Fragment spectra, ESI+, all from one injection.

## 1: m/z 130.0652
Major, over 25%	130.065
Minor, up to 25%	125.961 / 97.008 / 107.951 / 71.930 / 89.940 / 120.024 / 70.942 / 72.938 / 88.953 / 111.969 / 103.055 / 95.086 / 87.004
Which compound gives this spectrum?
Ion formula probably C9H8N+. RT = 1.1 min

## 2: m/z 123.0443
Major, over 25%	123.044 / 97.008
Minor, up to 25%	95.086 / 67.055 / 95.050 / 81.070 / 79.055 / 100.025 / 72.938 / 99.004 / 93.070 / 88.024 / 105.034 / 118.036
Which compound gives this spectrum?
Likely formula C7H6O2 ([M+H]+, ion C7H7O2+). RT = 1.3 min

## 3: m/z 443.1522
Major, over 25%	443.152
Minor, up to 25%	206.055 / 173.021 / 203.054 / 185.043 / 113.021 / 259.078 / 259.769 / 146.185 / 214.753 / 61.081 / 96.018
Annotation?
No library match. No formula scored well. RT = 1.4 min

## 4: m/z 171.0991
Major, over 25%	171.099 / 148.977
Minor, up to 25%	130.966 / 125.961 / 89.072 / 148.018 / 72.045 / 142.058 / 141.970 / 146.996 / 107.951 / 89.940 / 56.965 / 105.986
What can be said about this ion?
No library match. No formula scored well. RT = 1.6 min

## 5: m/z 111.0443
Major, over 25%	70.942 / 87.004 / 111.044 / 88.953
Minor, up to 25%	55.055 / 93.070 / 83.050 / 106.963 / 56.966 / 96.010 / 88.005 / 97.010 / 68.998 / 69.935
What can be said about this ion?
Likely formula C6H6O2 ([M+H]+, ion C6H7O2+). Much of the strong signal is not assigned to this ion. RT = 1.9 min

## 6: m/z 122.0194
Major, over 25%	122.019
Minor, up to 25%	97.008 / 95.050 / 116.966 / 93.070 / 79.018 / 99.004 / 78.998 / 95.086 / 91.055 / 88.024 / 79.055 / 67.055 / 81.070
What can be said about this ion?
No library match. No formula scored well. RT = 2.0 min

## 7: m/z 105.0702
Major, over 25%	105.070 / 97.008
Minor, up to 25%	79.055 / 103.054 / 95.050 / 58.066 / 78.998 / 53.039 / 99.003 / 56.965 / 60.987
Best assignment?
Ion formula C8H9+; adduct and structure open. RT = 2.0 min

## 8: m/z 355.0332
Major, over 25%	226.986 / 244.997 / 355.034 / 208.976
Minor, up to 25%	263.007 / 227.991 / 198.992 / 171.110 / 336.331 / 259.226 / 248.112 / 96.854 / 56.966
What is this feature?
Likely metal adduct ion. (p = 0.71). RT = 2.1 min

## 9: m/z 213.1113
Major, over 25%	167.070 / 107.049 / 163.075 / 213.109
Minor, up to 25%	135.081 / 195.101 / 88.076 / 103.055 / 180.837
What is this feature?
[M+H]+ of C11H16O4; best candidate, uncertain: 4-(3-hydroxypropyl)-2,6-dimethoxyphenol, COc1cc(CCCO)cc(OC)c1O. (p = 0.68). RT = 2.1 min.
Fragment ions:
  195.101 = C11H15O3+ (loss of H2O)
  167.070 = C9H11O3+ (loss of C2H6O)
  163.075 = C10H11O2+ (loss of CH6O2)
  135.081 = C9H11O+ (loss of C2H6O3)
  107.049 = C7H7O+ (loss of C4H10O3)
  103.055 = C8H7+ (loss of C3H10O4)
Candidates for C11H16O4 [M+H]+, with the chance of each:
  4-(3-hydroxypropyl)-2,6-dimethoxyphenol, COc1cc(CCCO)cc(OC)c1O, p=0.68
  other, p=0.32

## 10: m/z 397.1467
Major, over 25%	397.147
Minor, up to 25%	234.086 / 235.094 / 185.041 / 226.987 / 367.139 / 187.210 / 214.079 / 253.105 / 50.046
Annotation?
Tentatively Dihydrosyringin, COc1cc(CCCO)cc(OC)c1OC1OC(CO)C(O)C(O)C1O or a related isomer (C17H26O9, [M+Na]+). (p = 0.53). RT = 2.1 min.
Fragment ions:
  397.147 = precursor
  253.105 = C11H18NaO5+ (loss of C6H8O4)
  235.094 = C11H16NaO4+ (loss of C6H10O5)
  234.086 = C11H15NaO4+•
Candidates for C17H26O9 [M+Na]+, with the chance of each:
  Dihydrosyringin, COc1cc(CCCO)cc(OC)c1OC1OC(CO)C(O)C(O)C1O, p=0.53
  other, p=0.47

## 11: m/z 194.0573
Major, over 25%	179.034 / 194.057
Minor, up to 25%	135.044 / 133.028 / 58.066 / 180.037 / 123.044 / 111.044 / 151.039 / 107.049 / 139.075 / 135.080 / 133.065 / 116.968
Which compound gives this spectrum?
Probably not a sample metabolite as such: calcium adduct ion, CaC4H14N2O4+. (p = 0.63). RT = 2.2 min

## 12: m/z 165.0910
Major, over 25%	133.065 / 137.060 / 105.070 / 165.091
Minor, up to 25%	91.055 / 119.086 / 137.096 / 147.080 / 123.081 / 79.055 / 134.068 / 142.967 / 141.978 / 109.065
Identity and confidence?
[M+H]+ of C10H12O2; probably Isoeugenol, CC=Cc1ccc(O)c(OC)c1 or a near isomer. (p = 0.75). RT = 2.2 min.
Fragment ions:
  165.091 = precursor
  147.080 = C10H11O+ (loss of H2O)
  137.096 = C9H13O+ (loss of CO)
  137.060 = C8H9O2+ (loss of C2H4)
  133.065 = C9H9O+ (loss of CH4O)
  123.081 = C8H11O+ (loss of C2H2O)
  119.086 = C9H11+ (loss of CH2O2)
  109.065 = C7H9O+ (loss of C3H4O)
  105.070 = C8H9+ (loss of C2H4O2)
  91.055 = C7H7+ (loss of C3H6O2)
  79.055 = C6H7+ (loss of C4H6O2)
Candidates, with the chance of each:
  Isoeugenol, CC=Cc1ccc(O)c(OC)c1 as [M+H]+, p=0.35
  4-(1-hydroxypropyl)-2-methoxyphenol, CCC(O)c1ccc(O)c(OC)c1 as [M+H-H2O]+, p=0.09
  4-[(2S)-2-hydroxypropyl]-2-methoxyphenol, COc1cc(CC(C)O)ccc1O as [M+H-H2O]+, p=0.05
  2-methoxy-5-[(E)-prop-1-enyl]phenol, CC=Cc1ccc(OC)c(O)c1 as [M+H]+, p=0.03
  other, p=0.48

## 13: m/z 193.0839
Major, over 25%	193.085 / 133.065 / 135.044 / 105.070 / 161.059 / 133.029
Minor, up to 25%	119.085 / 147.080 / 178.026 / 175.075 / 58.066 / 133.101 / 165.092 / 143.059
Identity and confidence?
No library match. No formula scored well. Mass differences fit H2O to 175.075. Small ions: 133.065 C9H9O+, 119.085 C9H11+. RT = 2.3 min

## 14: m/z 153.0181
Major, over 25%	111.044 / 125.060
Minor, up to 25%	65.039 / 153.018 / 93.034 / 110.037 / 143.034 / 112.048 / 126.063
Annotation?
Ion formula probably C7H5O4+. May be an in-source fragment. Much of the strong signal is not assigned to this ion. RT = 2.3 min

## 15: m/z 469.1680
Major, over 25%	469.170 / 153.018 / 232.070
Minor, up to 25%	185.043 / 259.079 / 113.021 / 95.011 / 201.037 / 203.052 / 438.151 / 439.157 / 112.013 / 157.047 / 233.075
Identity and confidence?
Tentatively COc1cc(C=CCO)cc(OC)c1OC(CO)COC1OC(CO)C(O)C(O)C1O or a related isomer (C20H30O11, [M+Na]+). (p = 0.54). RT = 2.5 min.
Fragment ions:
  469.170 = precursor
  438.151 = C19H27NaO10+•
  259.079 = C9H16NaO7+
  232.070 = C11H13NaO4+•
  203.052 = C6H12NaO6+
  201.037 = C6H10NaO6+
  185.043 = C6H10NaO5+
  157.047 = C5H10NaO4+
  153.018 = C7H5O4+
  113.021 = C3H6NaO3+
  95.011 = C3H4NaO2+
Candidates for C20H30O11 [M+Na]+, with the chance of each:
  COc1cc(C=CCO)cc(OC)c1OC(CO)COC1OC(CO)C(O)C(O)C1O, p=0.54
  other, p=0.46

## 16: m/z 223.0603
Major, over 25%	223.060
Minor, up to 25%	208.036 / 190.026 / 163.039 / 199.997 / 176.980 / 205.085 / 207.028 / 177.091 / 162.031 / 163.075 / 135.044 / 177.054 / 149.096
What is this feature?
Tentatively Fraxidin, COc1cc2ccc(=O)oc2c(O)c1OC or a related isomer (C11H10O5, [M+H]+). Class: Coumarins and derivatives. (p = 0.58). RT = 2.5 min.
Fragment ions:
  223.060 = precursor
  208.036 = C10H8O5+•
  207.028 = C10H7O5+ (loss of CH4)
  190.026 = C10H6O4+•
  177.054 = C10H9O3+ (loss of CH2O2)
  163.039 = C9H7O3+ (loss of C2H4O2)
  162.031 = C9H6O3+•
  135.044 = C8H7O2+ (loss of C3H4O3)
Candidates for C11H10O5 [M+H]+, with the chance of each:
  Fraxidin, COc1cc2ccc(=O)oc2c(O)c1OC, p=0.15
  Isofraxidin, COc1cc2ccc(=O)oc2c(OC)c1O, p=0.07
  6-hydroxy-7,8-dimethoxycoumarin, COc1c(O)cc2ccc(=O)oc2c1OC, p=0.05
  other, p=0.73

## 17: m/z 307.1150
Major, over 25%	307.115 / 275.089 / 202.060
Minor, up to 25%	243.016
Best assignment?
Ion formula probably C14H20NaO6+. (p = 0.78). RT = 2.5 min.
Fragment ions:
  307.115 = precursor
  275.089 = C13H16NaO5+ (loss of CH4O)
  202.060 = C10H11NaO3+•

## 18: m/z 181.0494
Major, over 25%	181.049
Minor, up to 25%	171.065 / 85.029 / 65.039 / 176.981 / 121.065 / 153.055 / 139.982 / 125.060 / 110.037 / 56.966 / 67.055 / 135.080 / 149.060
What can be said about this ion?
Ion formula C9H9O4+; adduct and structure open. (p = 0.99). RT = 2.5 min.
Fragment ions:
  181.049 = precursor
  153.055 = C8H9O3+ (loss of CO)
  125.060 = C7H9O2+ (loss of C2O2)
  110.037 = C6H6O2+•
  85.029 = C4H5O2+ (loss of C5H4O2)
  67.055 = C5H7+ (loss of C4H2O4)
  65.039 = C5H5+ (loss of C4H4O4)
Candidates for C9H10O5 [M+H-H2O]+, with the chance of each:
  Syringic acid, COc1cc(C(=O)O)cc(OC)c1O, p=0.26
  COC(=O)c1cc(O)c(O)c(OC)c1, p=0.03
  other, p=0.71

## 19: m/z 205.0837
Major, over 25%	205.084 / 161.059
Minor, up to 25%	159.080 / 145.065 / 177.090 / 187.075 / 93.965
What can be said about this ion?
Ion formula probably C10H14NaO3+. Another ion of the same compound would help confirm this. RT = 2.5 min

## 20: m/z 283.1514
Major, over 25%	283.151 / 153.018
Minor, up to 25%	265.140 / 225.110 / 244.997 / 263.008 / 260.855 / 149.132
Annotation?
Ion formula probably C13H24NaO5+. RT = 2.6 min

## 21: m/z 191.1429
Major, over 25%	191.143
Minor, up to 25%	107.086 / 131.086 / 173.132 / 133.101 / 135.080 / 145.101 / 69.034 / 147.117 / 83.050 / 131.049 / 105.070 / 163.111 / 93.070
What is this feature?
Likely formula C13H18O ([M+H]+, ion C13H19O+). (p = 0.70). RT = 2.6 min.
Fragment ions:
  191.143 = precursor
  173.132 = C13H17+ (loss of H2O)
  163.111 = C11H15O+ (loss of C2H4)
  147.117 = C11H15+ (loss of C2H4O)
  145.101 = C11H13+ (loss of C2H6O)
  135.080 = C9H11O+ (loss of C4H8)
  133.101 = C10H13+ (loss of C3H6O)
  131.086 = C10H11+ (loss of C3H8O)
  107.086 = C8H11+ (loss of C5H8O)
  105.070 = C8H9+ (loss of C5H10O)
  93.070 = C7H9+ (loss of C6H10O)
  83.050 = C5H7O+ (loss of C8H12)
  69.034 = C4H5O+ (loss of C9H14)
Candidates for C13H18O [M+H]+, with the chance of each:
  4-[(E)-but-2-enylidene]-3,5,5-trimethylcyclohex-2-en-1-one, CC=CC=C1C(C)=CC(=O)CC1(C)C, p=0.28
  Damascenone, CC=CC(=O)C1=C(C)C=CCC1(C)C, p=0.26
  1,5,9-trimethylbicyclo[4.3.1]deca-4,8-dien-3-one, CC1=CC(=O)CC2(C)CC1CC=C2C, p=0.04
  4,8,8a-trimethyl-1,4a,5,6-tetrahydronaphthalen-2-one, CC1=CC(=O)CC2(C)C(C)=CCCC12, p=0.04
  5,5,7-trimethyl-3,4,4a,6-tetrahydronaphthalen-2-one, CC1=CC2=CC(=O)CCC2C(C)(C)C1, p=0.03
  other, p=0.35

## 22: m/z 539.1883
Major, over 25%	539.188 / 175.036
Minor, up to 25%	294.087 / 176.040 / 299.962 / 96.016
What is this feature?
Ion formula probably C27H32NaO10+. (p = 0.67). RT = 2.7 min.
Fragment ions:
  539.188 = precursor
  175.036 = C8H8NaO3+
Candidates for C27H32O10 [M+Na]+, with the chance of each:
  COc1cc(C(O)C(CO)Oc2ccc(C(O)C(CO)c3ccc(O)c(OC)c3)cc2OC)ccc1O, p=0.29
  other, p=0.71

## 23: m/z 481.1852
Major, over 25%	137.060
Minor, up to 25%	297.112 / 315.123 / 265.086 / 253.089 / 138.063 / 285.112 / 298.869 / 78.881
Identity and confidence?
Ion formula probably C27H29O8+. (p = 0.86). RT = 2.7 min.
Fragment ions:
  315.123 = C18H19O5+ (loss of C9H10O3)
  297.112 = C18H17O4+ (loss of C9H12O4)
  265.086 = C17H13O3+
  137.060 = C8H9O2+

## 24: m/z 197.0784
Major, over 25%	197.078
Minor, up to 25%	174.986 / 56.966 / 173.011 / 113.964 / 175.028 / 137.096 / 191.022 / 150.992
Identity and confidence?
Ion formula probably C8H14NaO4+. Another ion of the same compound would help confirm this. RT = 2.7 min

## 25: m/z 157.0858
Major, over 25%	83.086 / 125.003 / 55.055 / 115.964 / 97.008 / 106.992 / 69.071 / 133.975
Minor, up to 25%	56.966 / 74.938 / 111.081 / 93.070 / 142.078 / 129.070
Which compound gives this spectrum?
Ion formula C8H13O3+; adduct and structure open. May be an in-source fragment. Much of the strong signal is not assigned to this ion. RT = 2.7 min

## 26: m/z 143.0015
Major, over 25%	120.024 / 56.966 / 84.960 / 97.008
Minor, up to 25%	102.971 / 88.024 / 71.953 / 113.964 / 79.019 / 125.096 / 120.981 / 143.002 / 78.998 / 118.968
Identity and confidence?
Probably not a sample metabolite as such: calcium adduct ion, CaC4H7O3+. (p = 0.58). RT = 2.7 min

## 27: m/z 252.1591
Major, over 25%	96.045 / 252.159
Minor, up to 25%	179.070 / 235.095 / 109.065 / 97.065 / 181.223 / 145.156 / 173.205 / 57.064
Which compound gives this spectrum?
Likely formula C14H21NO3 ([M+H]+, ion C14H22NO3+). (p = 0.74). RT = 2.7 min.
Fragment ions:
  252.159 = precursor
  179.070 = C10H11O3+ (loss of C4H11N)
  109.065 = C7H9O+ (loss of C7H13NO2)
  97.065 = C6H9O+ (loss of C8H13NO2)
  96.045 = C5H6NO+ (loss of C9H16O2)
Candidates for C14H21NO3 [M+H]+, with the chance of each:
  Furmecyclox, CON(C(=O)c1cc(C)oc1C)C1CCCCC1, p=0.11
  7-pyridin-3-yloxyheptyl acetate, CC(=O)OCCCCCCCOc1cccnc1, p=0.06
  other, p=0.83

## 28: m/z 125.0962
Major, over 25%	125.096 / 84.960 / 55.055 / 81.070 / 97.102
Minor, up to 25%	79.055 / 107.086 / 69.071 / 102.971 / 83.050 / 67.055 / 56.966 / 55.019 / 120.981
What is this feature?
Likely formula C8H12O ([M+H]+, ion C8H13O+). (p = 0.78). RT = 2.7 min.
Fragment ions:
  125.096 = precursor
  107.086 = C8H11+ (loss of H2O)
  97.102 = C7H13+ (loss of CO)
  83.050 = C5H7O+ (loss of C3H6)
  81.070 = C6H9+ (loss of C2H4O)
  79.055 = C6H7+ (loss of C2H6O)
  69.071 = C5H9+ (loss of C3H4O)
  67.055 = C5H7+ (loss of C3H6O)
  55.055 = C4H7+ (loss of C4H6O)
  55.019 = C3H3O+ (loss of C5H10)

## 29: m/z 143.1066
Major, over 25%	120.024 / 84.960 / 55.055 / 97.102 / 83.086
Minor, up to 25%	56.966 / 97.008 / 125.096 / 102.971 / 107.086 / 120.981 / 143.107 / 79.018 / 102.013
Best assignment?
Likely formula C8H14O2 ([M+H]+, ion C8H15O2+). Much of the strong signal is not assigned to this ion. RT = 2.7 min

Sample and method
Mass spectrometer: Q Exactive
Study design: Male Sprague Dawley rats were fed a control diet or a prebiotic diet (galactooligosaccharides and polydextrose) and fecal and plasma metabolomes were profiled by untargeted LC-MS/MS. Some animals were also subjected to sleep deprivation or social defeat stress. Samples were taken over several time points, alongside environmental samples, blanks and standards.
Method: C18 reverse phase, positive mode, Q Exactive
Run type: blank
Study: ONR Primary - Stool and Plasma
